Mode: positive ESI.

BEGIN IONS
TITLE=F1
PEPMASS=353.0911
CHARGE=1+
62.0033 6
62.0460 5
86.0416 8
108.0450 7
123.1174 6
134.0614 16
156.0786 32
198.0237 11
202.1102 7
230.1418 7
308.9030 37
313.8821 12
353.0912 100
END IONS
Best ion formula, uncertain: C14H17N4O5S+. Class: Benzene and substituted derivatives. Retention 183 s.
Annotated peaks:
  353.0912 C14H17N4O5S+ (precursor)
  202.1102 C12H14N2O+•
  198.0237 C11H6N2S+•
  108.0450 C6H6NO+
  62.0033 C4N+

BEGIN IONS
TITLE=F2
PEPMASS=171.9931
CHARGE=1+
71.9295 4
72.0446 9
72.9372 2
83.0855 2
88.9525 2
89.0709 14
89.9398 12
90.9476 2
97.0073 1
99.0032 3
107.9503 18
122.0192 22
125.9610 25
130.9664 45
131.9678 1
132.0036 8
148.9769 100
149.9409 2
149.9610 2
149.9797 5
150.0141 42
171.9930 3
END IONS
Reads as inorganic or metal-containing ion. Retention 184 s.

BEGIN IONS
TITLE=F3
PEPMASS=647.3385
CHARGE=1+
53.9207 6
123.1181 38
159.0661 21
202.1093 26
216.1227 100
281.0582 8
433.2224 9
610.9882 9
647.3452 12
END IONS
Ion C34H48N4NaO7+, likely [M+Na]+ of C34H48N4O7; structure open. Another ion of the same compound would help confirm this. Retention 187 s.
Annotated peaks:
  647.3452 C34H48N4NaO7+ (precursor)
  216.1227 C10H18NO4+
  202.1093 C12H14N2O+•

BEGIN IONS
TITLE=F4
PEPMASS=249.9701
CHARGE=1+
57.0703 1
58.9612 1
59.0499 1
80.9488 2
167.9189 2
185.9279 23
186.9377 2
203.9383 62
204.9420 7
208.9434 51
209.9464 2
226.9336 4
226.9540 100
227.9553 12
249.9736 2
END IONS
Reads as inorganic or metal-containing ion. Retention 190 s.

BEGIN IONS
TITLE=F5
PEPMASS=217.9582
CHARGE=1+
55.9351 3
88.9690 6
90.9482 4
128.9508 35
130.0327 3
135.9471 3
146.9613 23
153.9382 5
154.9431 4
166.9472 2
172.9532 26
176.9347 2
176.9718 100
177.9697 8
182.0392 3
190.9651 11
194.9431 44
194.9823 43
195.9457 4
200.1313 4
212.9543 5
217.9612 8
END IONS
Reads as inorganic or metal-containing ion. Retention 192 s.

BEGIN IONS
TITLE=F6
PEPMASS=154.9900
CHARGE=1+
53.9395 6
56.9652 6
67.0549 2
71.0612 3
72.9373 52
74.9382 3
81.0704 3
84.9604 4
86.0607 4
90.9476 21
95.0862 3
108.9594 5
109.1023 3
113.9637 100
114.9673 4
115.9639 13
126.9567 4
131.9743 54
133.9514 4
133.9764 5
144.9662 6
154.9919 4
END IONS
Reads as inorganic or metal-containing ion. Retention 193 s.

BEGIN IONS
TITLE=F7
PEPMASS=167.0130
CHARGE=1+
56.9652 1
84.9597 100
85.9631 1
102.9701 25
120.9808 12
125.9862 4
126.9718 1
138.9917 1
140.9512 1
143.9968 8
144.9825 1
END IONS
Reads as inorganic or metal-containing ion. Retention 193 s.

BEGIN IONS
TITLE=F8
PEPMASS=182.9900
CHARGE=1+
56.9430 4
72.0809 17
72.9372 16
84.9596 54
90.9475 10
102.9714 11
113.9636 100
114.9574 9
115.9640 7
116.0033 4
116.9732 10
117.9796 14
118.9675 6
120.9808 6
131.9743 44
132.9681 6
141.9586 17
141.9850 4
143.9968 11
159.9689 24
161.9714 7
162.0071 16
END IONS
Reads as inorganic or metal-containing ion. Retention 195 s.

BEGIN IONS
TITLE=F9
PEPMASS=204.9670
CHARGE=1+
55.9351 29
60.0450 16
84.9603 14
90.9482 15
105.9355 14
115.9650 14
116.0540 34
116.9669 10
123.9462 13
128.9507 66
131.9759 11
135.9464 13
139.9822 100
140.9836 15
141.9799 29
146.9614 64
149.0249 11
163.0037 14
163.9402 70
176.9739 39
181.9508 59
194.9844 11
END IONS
Reads as inorganic or metal-containing ion. Retention 196 s.

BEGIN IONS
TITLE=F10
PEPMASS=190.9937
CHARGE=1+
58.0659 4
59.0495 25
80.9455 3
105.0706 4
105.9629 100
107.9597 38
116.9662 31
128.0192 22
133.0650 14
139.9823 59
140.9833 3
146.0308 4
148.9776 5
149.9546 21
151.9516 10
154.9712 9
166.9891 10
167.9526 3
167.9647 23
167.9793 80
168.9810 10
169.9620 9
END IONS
Reads as inorganic or metal-containing ion. Retention 200 s.

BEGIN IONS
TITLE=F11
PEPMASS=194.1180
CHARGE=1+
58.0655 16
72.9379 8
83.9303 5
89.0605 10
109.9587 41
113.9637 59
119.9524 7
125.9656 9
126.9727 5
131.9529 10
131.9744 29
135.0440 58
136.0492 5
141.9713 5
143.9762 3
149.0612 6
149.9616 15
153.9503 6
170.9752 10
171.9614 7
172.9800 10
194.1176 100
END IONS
Best ion formula, uncertain: C11H16NO2+. Retention 200 s.

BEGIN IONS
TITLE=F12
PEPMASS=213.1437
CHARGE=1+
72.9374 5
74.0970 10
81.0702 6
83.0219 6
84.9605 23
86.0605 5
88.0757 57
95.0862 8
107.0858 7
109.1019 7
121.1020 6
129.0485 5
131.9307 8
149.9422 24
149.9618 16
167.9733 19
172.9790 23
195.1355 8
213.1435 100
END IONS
Formula: undetermined. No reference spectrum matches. Retention 201 s.

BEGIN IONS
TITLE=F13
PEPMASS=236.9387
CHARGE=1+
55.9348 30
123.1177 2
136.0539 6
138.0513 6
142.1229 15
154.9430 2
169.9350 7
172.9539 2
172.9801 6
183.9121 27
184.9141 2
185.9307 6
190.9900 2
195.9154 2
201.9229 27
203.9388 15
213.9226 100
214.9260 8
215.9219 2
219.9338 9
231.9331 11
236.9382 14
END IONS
Reads as inorganic or metal-containing ion. Retention 201 s.

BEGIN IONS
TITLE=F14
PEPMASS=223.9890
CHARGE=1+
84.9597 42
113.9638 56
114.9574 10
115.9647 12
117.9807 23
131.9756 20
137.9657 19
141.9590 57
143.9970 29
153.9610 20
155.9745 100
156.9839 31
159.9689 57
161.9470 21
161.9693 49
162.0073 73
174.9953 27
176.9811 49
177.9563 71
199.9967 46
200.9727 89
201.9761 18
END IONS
Reads as inorganic or metal-containing ion. This scan alone may not settle the call. Retention 201 s.

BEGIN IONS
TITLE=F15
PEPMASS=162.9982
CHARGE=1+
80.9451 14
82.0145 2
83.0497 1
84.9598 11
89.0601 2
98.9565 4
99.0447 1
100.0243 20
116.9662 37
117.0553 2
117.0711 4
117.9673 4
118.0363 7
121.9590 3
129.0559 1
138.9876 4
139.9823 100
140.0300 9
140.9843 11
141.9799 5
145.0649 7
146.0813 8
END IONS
Reads as inorganic or metal-containing ion. This scan alone may not settle the call. Retention 202 s.

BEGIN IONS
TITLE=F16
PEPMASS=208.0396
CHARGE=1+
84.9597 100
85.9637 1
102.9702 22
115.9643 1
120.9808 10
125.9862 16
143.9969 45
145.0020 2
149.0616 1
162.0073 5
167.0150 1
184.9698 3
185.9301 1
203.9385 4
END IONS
Likely calcium adduct ion: CaC7H10N3O2+. Retention 203 s.

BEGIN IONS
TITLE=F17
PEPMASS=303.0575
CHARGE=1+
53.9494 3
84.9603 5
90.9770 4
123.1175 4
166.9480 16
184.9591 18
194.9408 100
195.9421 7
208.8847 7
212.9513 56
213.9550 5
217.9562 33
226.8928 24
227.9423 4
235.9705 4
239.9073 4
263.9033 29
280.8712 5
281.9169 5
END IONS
Reads as inorganic or metal-containing ion. Retention 203 s.

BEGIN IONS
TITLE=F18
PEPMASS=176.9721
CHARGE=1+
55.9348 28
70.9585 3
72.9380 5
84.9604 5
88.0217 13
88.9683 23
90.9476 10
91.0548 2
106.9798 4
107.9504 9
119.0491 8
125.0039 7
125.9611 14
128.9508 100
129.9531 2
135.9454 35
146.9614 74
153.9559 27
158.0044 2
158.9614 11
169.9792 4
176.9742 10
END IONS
Reads as inorganic or metal-containing ion. Retention 203 s.

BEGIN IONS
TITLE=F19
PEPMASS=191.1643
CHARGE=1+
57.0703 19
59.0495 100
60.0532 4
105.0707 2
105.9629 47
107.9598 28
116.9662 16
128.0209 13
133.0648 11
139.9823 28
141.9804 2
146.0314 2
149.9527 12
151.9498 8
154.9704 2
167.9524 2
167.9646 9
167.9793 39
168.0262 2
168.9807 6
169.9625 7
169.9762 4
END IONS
Best ion formula, uncertain: C10H23O3+. Much of the strong signal is not assigned to this ion. Retention 204 s.

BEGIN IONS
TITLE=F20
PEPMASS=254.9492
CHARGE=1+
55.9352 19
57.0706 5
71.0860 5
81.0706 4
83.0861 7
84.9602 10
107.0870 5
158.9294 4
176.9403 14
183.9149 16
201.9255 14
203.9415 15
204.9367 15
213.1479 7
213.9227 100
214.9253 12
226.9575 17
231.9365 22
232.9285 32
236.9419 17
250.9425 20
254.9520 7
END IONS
Reads as inorganic or metal-containing ion. Retention 205 s.

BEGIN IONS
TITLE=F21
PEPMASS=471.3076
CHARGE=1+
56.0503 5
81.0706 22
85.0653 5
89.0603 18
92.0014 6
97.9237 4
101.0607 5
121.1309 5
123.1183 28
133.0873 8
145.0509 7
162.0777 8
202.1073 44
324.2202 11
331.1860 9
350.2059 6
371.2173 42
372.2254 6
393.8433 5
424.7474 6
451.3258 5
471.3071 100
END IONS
Best ion formula, uncertain: C24H43N2O7+. Retention 208 s.
Annotated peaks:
  471.3071 C24H43N2O7+ (precursor)
  372.2254 C18H32N2O6+•
  371.2173 C18H31N2O6+
  331.1860 C15H27N2O6+
  324.2202 C21H28N2O+•
  202.1073 C9H16NO4+
  162.0777 C9H10N2O+•
  101.0607 C5H9O2+
  92.0014 C4N2O+•
  85.0653 C5H9O+
  81.0706 C6H9+
  56.0503 C3H6N+

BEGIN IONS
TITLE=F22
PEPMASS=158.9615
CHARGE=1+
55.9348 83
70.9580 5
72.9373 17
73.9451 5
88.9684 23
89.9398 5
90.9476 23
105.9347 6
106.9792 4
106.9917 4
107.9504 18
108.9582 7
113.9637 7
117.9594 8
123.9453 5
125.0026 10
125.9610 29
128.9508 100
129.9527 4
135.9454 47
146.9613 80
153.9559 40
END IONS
Reads as inorganic or metal-containing ion. Retention 209 s.

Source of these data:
Mass spectrometer: Q Exactive
Run type: blank
Method: C18 RP-UHPLC, positive mode, Q Exactive
Project: ONR HumanStudy
Repository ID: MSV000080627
